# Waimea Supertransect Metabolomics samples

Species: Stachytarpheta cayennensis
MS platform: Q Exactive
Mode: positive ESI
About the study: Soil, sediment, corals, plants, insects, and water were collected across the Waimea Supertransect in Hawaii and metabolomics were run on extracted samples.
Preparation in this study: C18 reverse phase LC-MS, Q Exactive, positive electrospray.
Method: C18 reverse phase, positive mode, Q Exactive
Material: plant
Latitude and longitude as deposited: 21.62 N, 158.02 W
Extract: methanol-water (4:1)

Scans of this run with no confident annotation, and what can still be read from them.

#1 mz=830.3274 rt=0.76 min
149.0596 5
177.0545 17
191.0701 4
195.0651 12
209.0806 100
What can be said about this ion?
Ion C34H56NO22+, likely [2M+NH4]+ of C17H26O11; structure open. This ion alone may not settle the call. Estimated probability 0.83.
Peak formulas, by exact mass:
209.0806 C11H13O4+
195.0651 C10H11O4+
177.0545 C10H9O3+
149.0596 C9H9O2+

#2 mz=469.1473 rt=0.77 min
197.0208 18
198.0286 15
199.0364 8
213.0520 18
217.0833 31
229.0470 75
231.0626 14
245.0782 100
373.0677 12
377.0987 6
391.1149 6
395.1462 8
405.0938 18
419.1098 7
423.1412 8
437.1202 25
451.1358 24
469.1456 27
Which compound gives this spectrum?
Ranked ion formulas (unconfirmed): C23H26NaO9+ (score 0.18, explains 93%).

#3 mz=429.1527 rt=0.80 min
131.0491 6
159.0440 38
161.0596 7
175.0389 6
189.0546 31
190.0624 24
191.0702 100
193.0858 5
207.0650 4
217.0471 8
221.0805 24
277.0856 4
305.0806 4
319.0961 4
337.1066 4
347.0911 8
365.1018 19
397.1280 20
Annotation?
Ion C23H25O8+, likely [M+H]+ of C23H24O8; structure open. Estimated probability 0.88.
Peak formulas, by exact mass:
397.1280 C22H21O7+ (CH4O lost)
365.1018 C21H17O6+ (C2H8O2 lost)
347.0911 C21H15O5+ (C2H10O3 lost)
337.1066 C20H17O5+ (C3H8O3 lost)
319.0961 C20H15O4+ (C3H10O4 lost)
277.0856 C18H13O3+ (C5H12O5 lost)
221.0805 C12H13O4+
193.0858 C11H13O3+
191.0702 C11H11O3+
190.0624 C11H10O3+•
189.0546 C11H9O3+
175.0389 C10H7O3+
161.0596 C10H9O2+
159.0440 C10H7O2+
131.0491 C9H7O+
Structure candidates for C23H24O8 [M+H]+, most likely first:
COC(=O)C=Cc1ccc(OCOc2ccc(C=CC(=O)OC)cc2OC)c(OC)c1: 18%
COC(=O)C=Cc1cc(OC)c2c(c1)C(C(=O)OC)C(c1ccc(OC)c(OC)c1)O2: 7%
none of these: 75%

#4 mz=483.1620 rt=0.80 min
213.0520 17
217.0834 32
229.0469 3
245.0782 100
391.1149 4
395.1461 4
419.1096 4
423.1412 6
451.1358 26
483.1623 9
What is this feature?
Best ion formula, uncertain: C24H28NaO9+. Estimated probability 0.62.
Peak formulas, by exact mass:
483.1623 precursor
451.1358 C23H24NaO8+ (CH4O lost)
423.1412 C22H24NaO7+ (C2H4O2 lost)
395.1461 C21H24NaO6+ (C3H4O3 lost)
391.1149 C21H20NaO6+ (C3H8O3 lost)
245.0782 C12H14NaO4+
217.0834 C11H14NaO3+
213.0520 C11H10NaO3+
Structure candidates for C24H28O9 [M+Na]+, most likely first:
COC(=O)C=CC1=CC2C(=O)C(OC)(OC)C1C(C(=O)OC)C2c1ccc(OC)c(OC)c1: 21%
none of these: 79%

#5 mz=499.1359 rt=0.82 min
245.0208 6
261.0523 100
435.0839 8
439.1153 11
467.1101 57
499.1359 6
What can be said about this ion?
Losses from the precursor: CH4O to 467.1101, C2H4O2 to 439.1153. Ranked ion formulas (unconfirmed): C27H24NaO8+ (score 0.68, explains 100%); C24H28KO9+ (score 0.15, explains 95%). If right, neutral C27H24O8, [M+Na]+. Assuming C27H24NaO8+: fragments: 467.1101 C26H20NaO7+, 439.1153 C25H20NaO6+, 261.0523 C15H10NaO3+.

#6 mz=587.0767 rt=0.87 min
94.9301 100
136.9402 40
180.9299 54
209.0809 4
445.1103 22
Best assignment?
Reads as inorganic or metal-containing ion. Estimated probability 0.80.

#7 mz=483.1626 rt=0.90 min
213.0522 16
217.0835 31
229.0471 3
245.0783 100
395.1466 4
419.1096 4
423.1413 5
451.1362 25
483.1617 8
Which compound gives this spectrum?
Best ion formula, uncertain: C24H28NaO9+. Estimated probability 0.62.
Peak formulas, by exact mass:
483.1617 precursor
451.1362 C23H24NaO8+ (CH4O lost)
423.1413 C22H24NaO7+ (C2H4O2 lost)
395.1466 C21H24NaO6+ (C3H4O3 lost)
245.0783 C12H14NaO4+
217.0835 C11H14NaO3+
213.0522 C11H10NaO3+
Structure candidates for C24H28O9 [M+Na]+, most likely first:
COC(=O)C=CC1=CC2C(=O)C(OC)(OC)C1C(C(=O)OC)C2c1ccc(OC)c(OC)c1: 21%
none of these: 79%

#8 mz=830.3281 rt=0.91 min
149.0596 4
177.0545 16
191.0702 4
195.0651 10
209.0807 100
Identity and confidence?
Ion C34H56NO22+, likely [2M+NH4]+ of C17H26O11; structure open. This ion alone may not settle the call. Estimated probability 0.86.
Peak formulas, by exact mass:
209.0807 C11H13O4+
195.0651 C10H11O4+
177.0545 C10H9O3+
149.0596 C9H9O2+

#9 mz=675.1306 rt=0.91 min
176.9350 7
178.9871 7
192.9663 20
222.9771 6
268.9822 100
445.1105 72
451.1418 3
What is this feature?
Reads as inorganic or metal-containing ion. Estimated probability 0.80.

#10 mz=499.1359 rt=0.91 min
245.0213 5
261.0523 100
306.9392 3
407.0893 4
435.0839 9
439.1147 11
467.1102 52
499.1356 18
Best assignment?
Losses from the precursor: CH4O to 467.1102, C2H4O2 to 439.1147. Ranked ion formulas (unconfirmed): C27H24NaO8+ (score 0.67, explains 91%); C24H28KO9+ (score 0.15, explains 91%). If right, neutral C27H24O8, [M+Na]+. Assuming C27H24NaO8+: fragments: 467.1102 C26H20NaO7+, 439.1147 C25H20NaO6+, 261.0523 C15H10NaO3+.

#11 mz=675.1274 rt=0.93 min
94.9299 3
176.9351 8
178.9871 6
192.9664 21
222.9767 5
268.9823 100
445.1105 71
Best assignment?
Reads as inorganic or metal-containing ion. Estimated probability 0.80.

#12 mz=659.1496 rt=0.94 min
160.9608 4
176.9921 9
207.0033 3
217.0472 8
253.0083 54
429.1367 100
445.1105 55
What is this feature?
Ranked ion formulas (unconfirmed): C29H33NaO14P+ (score 0.49, explains 96%).

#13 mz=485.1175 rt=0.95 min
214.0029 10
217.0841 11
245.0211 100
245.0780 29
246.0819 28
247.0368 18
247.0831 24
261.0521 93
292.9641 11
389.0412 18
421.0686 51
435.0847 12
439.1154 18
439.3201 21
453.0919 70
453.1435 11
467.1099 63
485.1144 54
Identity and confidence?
Losses from the precursor: CH4O to 453.0919.

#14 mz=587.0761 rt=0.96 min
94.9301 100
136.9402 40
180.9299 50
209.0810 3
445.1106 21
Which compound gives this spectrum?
Reads as inorganic or metal-containing ion. Estimated probability 0.80.

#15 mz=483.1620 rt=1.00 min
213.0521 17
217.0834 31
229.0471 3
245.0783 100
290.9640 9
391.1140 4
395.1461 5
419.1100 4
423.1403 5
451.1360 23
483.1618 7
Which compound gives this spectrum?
Best ion formula, uncertain: C24H28NaO9+. Estimated probability 0.62.
Peak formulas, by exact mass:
483.1618 precursor
451.1360 C23H24NaO8+ (CH4O lost)
395.1461 C21H24NaO6+ (C3H4O3 lost)
245.0783 C12H14NaO4+
217.0834 C11H14NaO3+
213.0521 C11H10NaO3+
Structure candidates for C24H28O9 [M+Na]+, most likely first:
COC(=O)C=CC1=CC2C(=O)C(OC)(OC)C1C(C(=O)OC)C2c1ccc(OC)c(OC)c1: 21%
none of these: 79%
